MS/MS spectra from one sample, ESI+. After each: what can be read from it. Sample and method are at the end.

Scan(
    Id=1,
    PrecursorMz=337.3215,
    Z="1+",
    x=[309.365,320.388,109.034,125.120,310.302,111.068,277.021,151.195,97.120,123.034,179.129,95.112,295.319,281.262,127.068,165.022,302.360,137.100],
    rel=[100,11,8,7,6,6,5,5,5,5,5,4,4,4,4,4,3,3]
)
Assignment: Composition C21H41N2O+; not identified further. A better scan would help confirm this. Retention 2020 s.

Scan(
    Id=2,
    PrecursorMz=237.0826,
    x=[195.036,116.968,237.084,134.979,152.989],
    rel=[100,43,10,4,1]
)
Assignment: Probably not a sample metabolite as such: calcium adduct ion, CaC8H21O3S+. Retention 1928 s.

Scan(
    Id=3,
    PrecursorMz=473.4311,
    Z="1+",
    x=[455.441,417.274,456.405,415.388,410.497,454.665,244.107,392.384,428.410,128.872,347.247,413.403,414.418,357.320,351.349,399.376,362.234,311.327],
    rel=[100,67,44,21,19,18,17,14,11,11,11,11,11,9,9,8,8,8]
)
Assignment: Neutral losses: NH3 to 456.405, CH3NO to 428.410. No confident formula. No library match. Retention 1620 s.

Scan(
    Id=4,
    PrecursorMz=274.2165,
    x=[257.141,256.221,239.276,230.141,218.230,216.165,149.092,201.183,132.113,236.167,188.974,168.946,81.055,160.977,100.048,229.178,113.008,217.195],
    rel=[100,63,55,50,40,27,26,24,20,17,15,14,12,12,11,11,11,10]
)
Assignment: No confident formula. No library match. Retention 1466 s.

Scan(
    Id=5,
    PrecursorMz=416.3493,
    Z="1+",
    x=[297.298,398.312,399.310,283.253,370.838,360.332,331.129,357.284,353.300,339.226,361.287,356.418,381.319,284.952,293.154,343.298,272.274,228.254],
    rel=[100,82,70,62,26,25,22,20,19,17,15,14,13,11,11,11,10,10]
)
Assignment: Best ion formula, uncertain: C25H47NNaO2+. Another ion of the same compound would help confirm this. Retention 1449 s.

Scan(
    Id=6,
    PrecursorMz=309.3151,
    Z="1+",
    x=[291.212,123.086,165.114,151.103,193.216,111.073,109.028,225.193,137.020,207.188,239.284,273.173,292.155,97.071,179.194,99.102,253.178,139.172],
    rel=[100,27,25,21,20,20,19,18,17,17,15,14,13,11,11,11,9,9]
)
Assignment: Composition C21H41O+; not identified further. A better scan would help confirm this. Some main peaks are unassigned, so the spectrum may be mixed. Retention 1917 s.

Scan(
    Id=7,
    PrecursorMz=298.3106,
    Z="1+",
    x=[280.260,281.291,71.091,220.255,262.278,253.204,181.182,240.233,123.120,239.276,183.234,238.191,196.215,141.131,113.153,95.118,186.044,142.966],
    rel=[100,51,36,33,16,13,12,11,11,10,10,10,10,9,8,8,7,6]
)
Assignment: Best ion formula, uncertain: C19H40NO+. Retention 1668 s.

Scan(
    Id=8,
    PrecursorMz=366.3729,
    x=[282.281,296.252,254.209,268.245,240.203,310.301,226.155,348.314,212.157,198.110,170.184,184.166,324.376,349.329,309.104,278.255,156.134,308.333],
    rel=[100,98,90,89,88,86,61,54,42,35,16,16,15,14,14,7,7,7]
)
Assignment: Best ion formula, uncertain: C24H48NO+. Another ion of the same compound would help confirm this. Some main peaks are unassigned, so the spectrum may be mixed. Retention 1751 s.

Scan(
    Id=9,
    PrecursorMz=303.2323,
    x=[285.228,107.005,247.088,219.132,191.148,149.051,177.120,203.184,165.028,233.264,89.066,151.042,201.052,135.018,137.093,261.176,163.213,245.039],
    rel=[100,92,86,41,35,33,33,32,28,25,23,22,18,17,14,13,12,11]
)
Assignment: Composition C20H31O2+; not identified further. A better scan would help confirm this. Some main peaks are unassigned, so the spectrum may be mixed. Retention 1536 s.

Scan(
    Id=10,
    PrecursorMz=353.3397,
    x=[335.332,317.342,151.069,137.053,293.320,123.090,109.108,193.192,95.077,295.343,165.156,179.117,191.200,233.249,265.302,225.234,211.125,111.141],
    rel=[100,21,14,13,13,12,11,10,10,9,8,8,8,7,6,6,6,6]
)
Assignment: Ion C23H45O2+, likely [M+H]+ of C23H44O2; structure open. A better scan would help confirm this. Retention 1587 s.
Peak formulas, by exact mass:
335.332: C23H43O+ (H2O lost)
293.320: C21H41+ (C2H4O2 lost)

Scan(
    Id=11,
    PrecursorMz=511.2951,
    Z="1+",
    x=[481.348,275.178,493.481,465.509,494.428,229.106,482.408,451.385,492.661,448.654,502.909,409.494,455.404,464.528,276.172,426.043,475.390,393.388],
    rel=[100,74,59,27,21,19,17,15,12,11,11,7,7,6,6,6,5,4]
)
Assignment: Composition C29H45NaO4P+; not identified further. Another ion of the same compound would help confirm this. Retention 1935 s.

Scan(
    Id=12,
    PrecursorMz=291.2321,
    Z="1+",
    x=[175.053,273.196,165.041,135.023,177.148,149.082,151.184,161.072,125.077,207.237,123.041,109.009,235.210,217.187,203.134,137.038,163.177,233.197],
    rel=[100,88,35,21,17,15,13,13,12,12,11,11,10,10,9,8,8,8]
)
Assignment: Composition C19H31O2+; not identified further. A better scan would help confirm this. Some main peaks are unassigned, so the spectrum may be mixed. Retention 1482 s.

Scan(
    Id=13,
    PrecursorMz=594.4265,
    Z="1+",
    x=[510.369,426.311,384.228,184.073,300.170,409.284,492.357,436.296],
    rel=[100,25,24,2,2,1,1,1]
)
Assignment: Candidate ion formulas, none certain: C36H56N3O4+ 0.44. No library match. Retention 1429 s.

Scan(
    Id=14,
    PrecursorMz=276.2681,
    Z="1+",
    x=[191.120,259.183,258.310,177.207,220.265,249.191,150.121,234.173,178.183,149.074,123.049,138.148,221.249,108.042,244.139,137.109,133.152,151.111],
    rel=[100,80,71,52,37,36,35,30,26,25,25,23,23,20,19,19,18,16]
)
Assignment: Best ion formula, uncertain: C19H34N+. Some main peaks are unassigned, so the spectrum may be mixed. Retention 1684 s.

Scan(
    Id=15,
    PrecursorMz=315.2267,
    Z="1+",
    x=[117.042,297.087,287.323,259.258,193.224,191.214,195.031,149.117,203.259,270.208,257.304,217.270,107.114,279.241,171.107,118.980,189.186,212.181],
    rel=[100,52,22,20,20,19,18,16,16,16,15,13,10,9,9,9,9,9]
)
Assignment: Small ions: 149.117 C7H17O3+. No confident formula. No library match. Retention 1785 s.

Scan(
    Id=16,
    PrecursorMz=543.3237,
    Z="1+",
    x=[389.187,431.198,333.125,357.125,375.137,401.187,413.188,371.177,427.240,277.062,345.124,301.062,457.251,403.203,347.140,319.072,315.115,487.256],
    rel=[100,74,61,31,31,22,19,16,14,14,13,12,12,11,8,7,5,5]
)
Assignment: Candidate ion formulas, none certain: C32H48O5P+ 0.65. The first would be C32H47O5P as [M+H]+. Assuming C32H48O5P+: fragment formulas: 457.251 C27H38O4P+, 431.198 C24H32O5P+, 427.240 C26H36O3P+, 413.188 C24H30O4P+, 403.203 C23H32O4P+, 401.187 C23H30O4P+, 389.187 C22H30O4P+, 375.137 C20H24O5P+, 371.177 C22H28O3P+, 357.125 C20H22O4P+, 347.140 C19H24O4P+, 345.124 C19H22O4P+, 333.125 C18H22O4P+, 319.072 C16H16O5P+, 315.115 C18H20O3P+, 301.062 C16H14O4P+, 277.062 C14H14O4P+. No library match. Retention 1926 s.

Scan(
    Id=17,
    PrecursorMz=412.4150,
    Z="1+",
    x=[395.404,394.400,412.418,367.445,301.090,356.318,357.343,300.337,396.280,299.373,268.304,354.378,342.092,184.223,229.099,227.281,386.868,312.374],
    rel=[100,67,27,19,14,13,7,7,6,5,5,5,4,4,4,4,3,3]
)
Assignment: Best ion formula, uncertain: C26H54NO2+. Some main peaks are unassigned, so the spectrum may be mixed. Retention 1877 s.

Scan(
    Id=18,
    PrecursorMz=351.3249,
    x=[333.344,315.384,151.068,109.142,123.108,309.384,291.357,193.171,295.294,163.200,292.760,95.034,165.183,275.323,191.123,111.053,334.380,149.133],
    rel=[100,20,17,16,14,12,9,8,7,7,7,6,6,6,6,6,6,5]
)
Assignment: Composition C23H43O2+; not identified further. A better scan would help confirm this. Some main peaks are unassigned, so the spectrum may be mixed. Retention 1509 s.

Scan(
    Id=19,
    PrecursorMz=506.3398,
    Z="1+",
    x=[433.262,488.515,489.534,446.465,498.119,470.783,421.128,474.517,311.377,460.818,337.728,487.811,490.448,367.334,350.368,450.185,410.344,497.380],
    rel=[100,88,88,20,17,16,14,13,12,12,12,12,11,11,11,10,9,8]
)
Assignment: Best ion formula, uncertain: C29H49NO4P+. Another ion of the same compound would help confirm this. Some main peaks are unassigned, so the spectrum may be mixed. Retention 1936 s.

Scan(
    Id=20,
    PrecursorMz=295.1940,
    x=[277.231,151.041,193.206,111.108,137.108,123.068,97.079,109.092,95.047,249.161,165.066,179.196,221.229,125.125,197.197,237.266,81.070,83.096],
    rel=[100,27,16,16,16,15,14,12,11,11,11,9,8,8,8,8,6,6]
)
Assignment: Small ions: 137.108 C8H13N2+, 81.070 C6H9+. No confident formula. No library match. Retention 1597 s.

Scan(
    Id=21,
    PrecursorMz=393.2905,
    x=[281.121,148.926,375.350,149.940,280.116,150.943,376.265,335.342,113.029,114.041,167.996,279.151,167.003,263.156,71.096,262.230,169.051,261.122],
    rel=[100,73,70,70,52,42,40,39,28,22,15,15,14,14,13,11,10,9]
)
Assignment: Neutral losses: NH3 to 376.265. Small ions: 169.051 C9H5N4+. No confident formula. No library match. Retention 1985 s.

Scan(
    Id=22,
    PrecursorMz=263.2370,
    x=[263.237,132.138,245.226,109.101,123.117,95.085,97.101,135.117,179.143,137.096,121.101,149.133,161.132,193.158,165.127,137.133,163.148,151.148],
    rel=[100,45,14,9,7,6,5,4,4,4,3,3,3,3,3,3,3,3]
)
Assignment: Composition C18H31O+; not identified further. Retention 1351 s.

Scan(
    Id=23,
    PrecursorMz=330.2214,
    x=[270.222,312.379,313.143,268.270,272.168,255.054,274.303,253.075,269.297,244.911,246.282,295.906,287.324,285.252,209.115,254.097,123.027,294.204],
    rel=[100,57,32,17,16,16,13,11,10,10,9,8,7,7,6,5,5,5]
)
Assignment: Best ion formula, uncertain: C24H28N+. Retention 1654 s.

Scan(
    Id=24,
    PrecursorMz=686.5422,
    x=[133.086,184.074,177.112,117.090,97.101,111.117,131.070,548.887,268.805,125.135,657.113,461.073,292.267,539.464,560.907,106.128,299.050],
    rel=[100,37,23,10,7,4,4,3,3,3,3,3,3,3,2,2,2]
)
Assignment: Small ions: 133.086 C6H13O3+, 97.101 C7H13+. Commonly read as 133.086 (polyethylene glycol unit), though other structures fit. No confident formula. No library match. Retention 1473 s.

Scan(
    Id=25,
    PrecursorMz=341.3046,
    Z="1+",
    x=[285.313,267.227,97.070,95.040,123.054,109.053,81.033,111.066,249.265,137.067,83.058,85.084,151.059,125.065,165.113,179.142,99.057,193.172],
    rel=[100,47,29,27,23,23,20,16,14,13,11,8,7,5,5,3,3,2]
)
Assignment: Best ion formula, uncertain: C21H41O3+. A better scan would help confirm this. Retention 1897 s.

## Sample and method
Species: Homo sapiens
MS platform: LTQ Orbitrap Velos
Sample: material: primary lung fibroblasts; method: lipidomics LC-MS/MS, positive mode, HSS T3, LTQ Orbitrap Velos; treatment: icMERS-CoV infection; time: 0 h
Project: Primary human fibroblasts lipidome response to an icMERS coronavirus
